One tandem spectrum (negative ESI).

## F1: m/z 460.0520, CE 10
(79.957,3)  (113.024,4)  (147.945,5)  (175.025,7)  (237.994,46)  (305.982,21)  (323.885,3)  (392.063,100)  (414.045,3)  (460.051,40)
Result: Ranked ion formulas (unconfirmed): C12H18N3O14S- (score 0.28, explains 88%).

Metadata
Source given for the study: Homo sapiens
Project: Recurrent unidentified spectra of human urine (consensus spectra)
